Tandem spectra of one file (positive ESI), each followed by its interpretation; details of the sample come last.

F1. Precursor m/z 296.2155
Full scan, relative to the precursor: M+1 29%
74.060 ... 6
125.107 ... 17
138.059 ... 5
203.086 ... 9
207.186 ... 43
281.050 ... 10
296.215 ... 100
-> Unknown. Elutes at 166 s. CE 21.

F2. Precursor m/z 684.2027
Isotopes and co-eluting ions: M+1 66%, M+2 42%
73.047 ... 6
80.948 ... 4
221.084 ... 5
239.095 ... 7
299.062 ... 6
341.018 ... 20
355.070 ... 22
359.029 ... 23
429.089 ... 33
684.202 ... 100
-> Likely siloxane background ion. Elutes at 167 s. CE 21.

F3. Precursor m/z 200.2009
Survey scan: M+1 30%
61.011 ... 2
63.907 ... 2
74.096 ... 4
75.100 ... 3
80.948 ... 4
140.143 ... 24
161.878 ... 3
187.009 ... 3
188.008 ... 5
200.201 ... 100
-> Likely formula C12H25NO ([M+H]+, ion C12H26NO+). A better scan would help confirm this. Elutes at 167 s. CE 21.
Peak formulas, by exact mass: m/z 200.201 precursor; m/z 140.143 C9H18N+ loss of C3H8O; m/z 74.096 C4H12N+ loss of C8H14O

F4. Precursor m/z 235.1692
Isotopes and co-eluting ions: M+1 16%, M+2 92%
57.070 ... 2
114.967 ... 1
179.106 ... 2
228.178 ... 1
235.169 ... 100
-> [M+H]+ of C15H22O2; a weak lead is 3,5-Ditert-butyl-4-hydroxybenzaldehyde, CC(C)(C)c1cc(C=O)cc(C(C)(C)C)c1O or something close to it. Elutes at 168 s. CE 21.
Peak formulas, by exact mass: m/z 235.169 precursor; m/z 179.106 C11H15O2+ loss of C4H8; m/z 57.070 C4H9+ loss of C11H14O2
Possible structures for C15H22O2 [M+H]+ (probability): 3,5-Ditert-butyl-4-hydroxybenzaldehyde, CC(C)(C)c1cc(C=O)cc(C(C)(C)C)c1O 0.36; 3,5-Di-tert-butylsalicylaldehyde, CC(C)(C)c1cc(C=O)c(O)c(C(C)(C)C)c1 0.13; 1-(4-butoxyphenyl)pentan-1-one, CCCCOc1ccc(C(=O)CCCC)cc1 0.05; other 0.46

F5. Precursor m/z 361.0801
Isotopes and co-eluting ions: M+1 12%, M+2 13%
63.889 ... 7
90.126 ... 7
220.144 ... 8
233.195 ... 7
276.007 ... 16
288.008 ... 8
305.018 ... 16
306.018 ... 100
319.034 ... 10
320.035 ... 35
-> Likely metal adduct ion. A better scan would help confirm this. Elutes at 168 s. CE 21.

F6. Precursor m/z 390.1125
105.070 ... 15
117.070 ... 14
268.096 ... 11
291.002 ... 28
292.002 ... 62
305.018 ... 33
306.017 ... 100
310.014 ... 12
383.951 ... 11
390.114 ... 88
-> Unknown. Elutes at 168 s. CE 21.

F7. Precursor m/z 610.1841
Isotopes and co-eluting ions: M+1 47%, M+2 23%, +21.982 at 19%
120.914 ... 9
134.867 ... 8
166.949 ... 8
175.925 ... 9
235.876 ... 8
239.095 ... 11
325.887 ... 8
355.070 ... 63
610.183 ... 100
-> Likely siloxane background ion. A better scan would help confirm this. Elutes at 169 s. CE 21.

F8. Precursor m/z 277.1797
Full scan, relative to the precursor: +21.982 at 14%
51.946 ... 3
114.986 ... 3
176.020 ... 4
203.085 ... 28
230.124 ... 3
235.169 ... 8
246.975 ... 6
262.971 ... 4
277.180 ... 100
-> Ion formula C17H25O3+; adduct and structure open. A better scan would help confirm this. Elutes at 169 s. CE 21.

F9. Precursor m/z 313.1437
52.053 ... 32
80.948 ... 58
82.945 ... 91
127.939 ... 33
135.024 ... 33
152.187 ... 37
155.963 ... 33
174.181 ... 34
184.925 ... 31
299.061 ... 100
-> Best ion formula, uncertain: C19H21O4+. A better scan would help confirm this. Some main peaks are unassigned, so the spectrum may be mixed. Elutes at 169 s. CE 21.

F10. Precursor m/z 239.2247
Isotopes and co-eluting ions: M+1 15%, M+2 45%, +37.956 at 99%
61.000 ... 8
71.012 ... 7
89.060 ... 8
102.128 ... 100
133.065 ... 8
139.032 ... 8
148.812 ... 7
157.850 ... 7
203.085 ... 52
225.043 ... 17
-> No confident match or formula. Elutes at 169 s. CE 21.

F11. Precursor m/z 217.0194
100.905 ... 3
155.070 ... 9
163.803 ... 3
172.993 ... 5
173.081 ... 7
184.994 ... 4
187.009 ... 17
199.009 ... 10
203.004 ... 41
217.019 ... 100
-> Losses from the precursor: H2O to 199.009, CH2O to 187.009. Candidate ion formulas, none certain: C8H10ClN2OS+ (score 0.72, explains 53%). Top candidate: [M+H]+ of C8H9ClN2OS. Under C8H10ClN2OS+: peaks explained: 203.004 C7H8ClN2OS+, 199.009 C8H8ClN2S+, 187.009 C7H8ClN2S+, 184.994 C7H6ClN2S+, 172.993 C6H6ClN2S+. Elutes at 170 s. CE 21.

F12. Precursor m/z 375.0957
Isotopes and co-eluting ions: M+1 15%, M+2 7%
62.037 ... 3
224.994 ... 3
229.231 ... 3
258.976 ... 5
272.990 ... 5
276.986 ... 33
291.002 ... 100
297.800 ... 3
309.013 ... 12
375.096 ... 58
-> Candidate ion formulas, none certain: C12H23O11S+ (score 0.22, explains 63%). Elutes at 170 s. CE 21.

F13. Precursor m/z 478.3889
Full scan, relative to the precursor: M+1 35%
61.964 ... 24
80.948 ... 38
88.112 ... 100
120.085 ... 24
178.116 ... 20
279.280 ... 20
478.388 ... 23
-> Best ion formula, uncertain: C29H52NO4+. A better scan would help confirm this. Some main peaks are unassigned, so the spectrum may be mixed. Elutes at 170 s. CE 21.

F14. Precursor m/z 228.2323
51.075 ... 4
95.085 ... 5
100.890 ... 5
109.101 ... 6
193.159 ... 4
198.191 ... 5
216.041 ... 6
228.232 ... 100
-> Best ion formula, uncertain: C14H30NO+. A better scan would help confirm this. Elutes at 171 s. CE 21.

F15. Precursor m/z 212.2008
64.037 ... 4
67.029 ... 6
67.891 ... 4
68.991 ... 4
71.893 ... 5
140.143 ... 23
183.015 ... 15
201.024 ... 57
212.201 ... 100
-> Best ion formula, uncertain: C13H26NO+. Elutes at 171 s. CE 21.

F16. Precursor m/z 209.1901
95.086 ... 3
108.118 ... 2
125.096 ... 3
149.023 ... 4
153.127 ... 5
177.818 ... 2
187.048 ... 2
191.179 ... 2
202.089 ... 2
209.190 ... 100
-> Best ion formula, uncertain: C14H25O+. The spectrum may be mixed. Elutes at 172 s. CE 21.
Peak formulas, by exact mass: m/z 209.190 precursor; m/z 191.179 C14H23+ loss of H2O; m/z 153.127 C10H17O+ loss of C4H8; m/z 125.096 C8H13O+ loss of C6H12; m/z 95.086 C7H11+ loss of C7H14O
Possible structures for C14H24O [M+H]+ (probability): 2-(2-methyloctylidene)cyclopentan-1-one, CCCCCCC(C)C=C1CCCC1=O 0.12; CC(C)CC1CCC2(C)CCC(=O)CC12 0.05; 5-tert-butyl-7a-ethyl-3,3a,4,7-tetrahydro-2H-1-benzofuran, CCC12CC=C(C(C)(C)C)CC1CCO2 0.04; other 0.79

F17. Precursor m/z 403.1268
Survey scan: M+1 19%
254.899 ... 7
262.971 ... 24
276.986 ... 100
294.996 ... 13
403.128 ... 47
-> Likely metal adduct ion. Elutes at 173 s. CE 21.

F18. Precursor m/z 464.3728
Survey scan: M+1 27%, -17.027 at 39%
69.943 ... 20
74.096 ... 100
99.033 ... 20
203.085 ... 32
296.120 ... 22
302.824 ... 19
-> Best ion formula, uncertain: C28H50NO4+. A better scan would help confirm this. Elutes at 173 s. CE 21.

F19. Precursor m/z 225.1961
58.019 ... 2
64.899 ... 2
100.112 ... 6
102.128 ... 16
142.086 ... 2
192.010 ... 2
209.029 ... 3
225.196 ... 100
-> [M+H]+ of C13H24N2O, probably Dicyclohexylurea, O=C(NC1CCCCC1)NC1CCCCC1. Class: Organic carbonic acids and derivatives. A better scan would help confirm this. The spectrum may be mixed. Elutes at 174 s. CE 21.
Peak formulas, by exact mass: m/z 225.196 precursor; m/z 102.128 C6H16N+ loss of C7H9NO; m/z 100.112 C6H14N+ from *NC1CCCCC1
Possible structures for C13H24N2O [M+H]+ (probability): Dicyclohexylurea, O=C(NC1CCCCC1)NC1CCCCC1 0.86; other 0.14

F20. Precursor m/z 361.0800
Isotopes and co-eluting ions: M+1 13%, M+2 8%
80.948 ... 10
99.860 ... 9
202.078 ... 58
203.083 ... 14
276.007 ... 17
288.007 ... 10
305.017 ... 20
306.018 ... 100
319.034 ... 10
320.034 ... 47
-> Likely metal adduct ion. A better scan would help confirm this. Elutes at 174 s. CE 21.

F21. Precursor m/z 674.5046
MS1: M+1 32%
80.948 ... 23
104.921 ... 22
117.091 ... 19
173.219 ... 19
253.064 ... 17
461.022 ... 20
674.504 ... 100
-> Ion formula C33H72NO12+; adduct and structure open. A better scan would help confirm this. Elutes at 174 s. CE 21.

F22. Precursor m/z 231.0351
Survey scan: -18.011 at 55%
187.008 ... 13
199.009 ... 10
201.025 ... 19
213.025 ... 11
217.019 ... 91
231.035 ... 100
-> Likely metal adduct ion. Elutes at 175 s. CE 21.

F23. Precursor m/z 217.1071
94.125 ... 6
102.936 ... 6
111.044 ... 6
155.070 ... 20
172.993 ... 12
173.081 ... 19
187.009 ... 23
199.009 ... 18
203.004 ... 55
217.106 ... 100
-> Best ion formula, uncertain: C10H17O5+. The call may need more than this one scan. The spectrum may be mixed. Elutes at 175 s. CE 21.

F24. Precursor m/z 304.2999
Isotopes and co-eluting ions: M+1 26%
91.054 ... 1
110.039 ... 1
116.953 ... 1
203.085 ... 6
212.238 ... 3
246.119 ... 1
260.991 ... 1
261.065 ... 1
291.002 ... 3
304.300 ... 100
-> Best ion formula, uncertain: C21H38N+. Elutes at 176 s. CE 21.

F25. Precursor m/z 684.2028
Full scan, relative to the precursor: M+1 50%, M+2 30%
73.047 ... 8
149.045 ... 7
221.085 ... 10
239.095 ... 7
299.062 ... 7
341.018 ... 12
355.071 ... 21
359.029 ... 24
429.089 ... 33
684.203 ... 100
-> Likely siloxane background ion. Elutes at 176 s. CE 21.

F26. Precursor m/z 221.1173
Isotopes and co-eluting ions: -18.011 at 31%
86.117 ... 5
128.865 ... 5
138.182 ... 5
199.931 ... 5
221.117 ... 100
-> Ion formula C13H17O3+; adduct and structure open. A better scan would help confirm this. Elutes at 176 s. CE 21.

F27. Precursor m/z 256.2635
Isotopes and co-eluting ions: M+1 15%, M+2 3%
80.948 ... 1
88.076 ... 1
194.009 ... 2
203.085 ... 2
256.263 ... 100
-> Ion formula C16H34NO+; adduct and structure open. A better scan would help confirm this. Elutes at 177 s. CE 21.

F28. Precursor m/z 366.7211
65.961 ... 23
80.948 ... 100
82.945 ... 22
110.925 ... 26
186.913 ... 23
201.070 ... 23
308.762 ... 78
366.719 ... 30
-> Likely inorganic or metal-containing ion. Elutes at 177 s. CE 21.

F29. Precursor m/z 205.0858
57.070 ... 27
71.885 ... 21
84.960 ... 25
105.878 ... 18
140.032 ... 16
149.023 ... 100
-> Ion formula C12H13O3+; adduct and structure open. Elutes at 177 s. CE 21.
Peak formulas, by exact mass: m/z 149.023 C8H5O3+ loss of C4H8; m/z 57.070 C4H9+ loss of C8H4O3
Possible structures for C12H14O4 [M+H-H2O]+ (probability): Diethyl phthalate, CCOC(=O)c1ccccc1C(=O)OCC 0.30; Monobutyl phthalate, CCCCOC(=O)c1ccccc1C(=O)O 0.07; other 0.63

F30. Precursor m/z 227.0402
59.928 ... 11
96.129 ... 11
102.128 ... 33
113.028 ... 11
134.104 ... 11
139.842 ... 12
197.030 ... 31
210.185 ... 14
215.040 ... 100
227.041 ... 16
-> Losses from the precursor: CH2O to 197.030. The spectrum may be mixed. Elutes at 177 s. CE 21.

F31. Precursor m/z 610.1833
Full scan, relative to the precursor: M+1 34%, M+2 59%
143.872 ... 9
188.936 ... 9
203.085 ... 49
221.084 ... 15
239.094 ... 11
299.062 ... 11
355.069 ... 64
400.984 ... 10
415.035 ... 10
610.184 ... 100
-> Likely siloxane background ion. Elutes at 177 s. CE 21.

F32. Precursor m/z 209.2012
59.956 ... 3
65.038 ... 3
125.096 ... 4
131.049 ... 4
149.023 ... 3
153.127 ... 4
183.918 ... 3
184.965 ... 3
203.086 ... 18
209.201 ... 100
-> Unassigned. The spectrum may be mixed. Elutes at 178 s. CE 21.

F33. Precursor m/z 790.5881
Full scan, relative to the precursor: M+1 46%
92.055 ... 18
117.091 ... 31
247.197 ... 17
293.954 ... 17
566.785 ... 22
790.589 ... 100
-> Ion formula C39H84NO14+; adduct and structure open. A better scan would help confirm this. Elutes at 178 s. CE 21.

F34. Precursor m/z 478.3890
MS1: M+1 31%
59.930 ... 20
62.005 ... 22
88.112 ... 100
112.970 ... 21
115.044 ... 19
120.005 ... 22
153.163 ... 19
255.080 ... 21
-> Best ion formula, uncertain: C29H52NO4+. Elutes at 178 s. CE 21.

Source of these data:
Sample origin: Homo sapiens; human cytomegalovirus
Mass spectrometer: Thermo Orbitrap Exploris 240
Method: positive mode, reversed phase C18
Material: cultured primary fibroblast cells
Strain: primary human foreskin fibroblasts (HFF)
Time: 72 hours post infection
Dose: 100 ug/mL
Treatment: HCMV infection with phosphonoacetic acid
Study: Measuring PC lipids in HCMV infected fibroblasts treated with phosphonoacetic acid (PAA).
